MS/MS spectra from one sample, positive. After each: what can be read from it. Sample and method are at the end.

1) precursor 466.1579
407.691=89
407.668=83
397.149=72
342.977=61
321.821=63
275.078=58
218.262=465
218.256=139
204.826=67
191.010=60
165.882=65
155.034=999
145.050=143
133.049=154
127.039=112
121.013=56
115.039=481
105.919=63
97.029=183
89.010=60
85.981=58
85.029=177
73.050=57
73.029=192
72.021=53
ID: Fragments with one fitting formula: 127.039 C6H7O3+, 115.039 C5H7O3+, 97.029 C5H5O2+, 85.029 C4H5O2+, 73.029 C3H5O2+. RT = 364 s

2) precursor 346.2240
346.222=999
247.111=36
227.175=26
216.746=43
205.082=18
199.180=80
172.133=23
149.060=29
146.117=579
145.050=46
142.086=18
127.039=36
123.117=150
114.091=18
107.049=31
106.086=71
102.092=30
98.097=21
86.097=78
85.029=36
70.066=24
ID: Likely formula C17H31NO6 ([M+H]+, ion C17H32NO6+). (p = 0.78). RT = 366 s.
Chance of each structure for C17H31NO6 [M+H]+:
CC(C)(O)CON1C(C)(C)CC(OC(=O)CCC(=O)O)CC1(C)C, p=30%
CC1(C)CC(OC(=O)CCC(=O)O)CC(C)(C)N1CCOCCO (in silico), p=3%
something else, p=67%
Peaks:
m/z 70.066 C4H8N+
m/z 85.029 C4H5O2+
m/z 86.097 C5H12N+
m/z 102.092 C5H12NO+
m/z 106.086 C4H12NO2+
m/z 107.049 C7H7O+
m/z 123.117 C9H15+
m/z 127.039 C6H7O3+
m/z 145.050 C6H9O4+
m/z 146.117 C7H16NO2+
m/z 149.060 C9H9O2+
m/z 172.133 C9H18NO2+
m/z 346.222 C17H32NO6+ (precursor)

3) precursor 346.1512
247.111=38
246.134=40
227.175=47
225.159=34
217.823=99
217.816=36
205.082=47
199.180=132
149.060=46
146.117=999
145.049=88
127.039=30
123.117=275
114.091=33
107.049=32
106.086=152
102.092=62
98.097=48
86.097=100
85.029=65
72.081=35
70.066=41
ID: Fragments with one fitting formula: 123.117 C9H15+, 106.086 C4H12NO2+, 102.092 C5H12NO+, 86.097 C5H12N+, 85.029 C4H5O2+. RT = 366 s

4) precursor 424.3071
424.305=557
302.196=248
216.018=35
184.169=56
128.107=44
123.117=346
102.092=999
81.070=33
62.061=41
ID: Likely formula C24H41NO5 ([M+H]+, ion C24H42NO5+). (p = 0.89). RT = 368 s.
Peaks:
m/z 62.061 C2H8NO+
m/z 102.092 C5H12NO+
m/z 123.117 C9H15+
m/z 128.107 C7H14NO+
m/z 184.169 C11H22NO+
m/z 302.196 C15H28NO5+
m/z 424.305 C24H42NO5+ (precursor)

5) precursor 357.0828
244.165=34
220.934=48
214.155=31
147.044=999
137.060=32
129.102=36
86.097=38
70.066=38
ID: Tentatively Coumaroyl + C6H9O8, O=C(C=Cc1ccc(O)cc1)OC(C(=O)O)C(O)C(O)C(O)C(=O)O (C15H16O10, [M+H]+). Another ion of the same compound would help confirm this. (p = 0.60). RT = 369 s.
Peaks:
m/z 147.044 C9H7O2+

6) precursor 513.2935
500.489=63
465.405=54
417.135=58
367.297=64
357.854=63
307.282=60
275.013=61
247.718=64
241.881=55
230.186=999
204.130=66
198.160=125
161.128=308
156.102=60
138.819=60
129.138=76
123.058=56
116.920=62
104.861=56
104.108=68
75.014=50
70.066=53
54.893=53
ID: Fragments with one fitting formula: 129.138 C7H17N2+, 70.066 C4H8N+. RT = 370 s

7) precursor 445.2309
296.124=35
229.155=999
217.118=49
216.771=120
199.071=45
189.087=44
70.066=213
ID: Ion formula probably C19H33N4O8+. (p = 0.59). RT = 372 s.
Peaks:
m/z 70.066 C4H8N+
m/z 189.087 C7H13N2O4+
m/z 199.071 C8H11N2O4+
m/z 217.118 C9H17N2O4+
m/z 229.155 C11H21N2O3+

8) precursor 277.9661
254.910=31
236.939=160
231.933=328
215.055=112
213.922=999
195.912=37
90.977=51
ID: Reads as inorganic or metal-containing ion. (p = 0.80). RT = 373 s

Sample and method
Source: Euploea core
Instrument: Q Exactive
Study design: Untargeted metabolomics of a gut segment (midgut, MG1) from the butterfly Euploea core.
Data set: Euploeacore ECMG1gutsegment untargeted mzxml
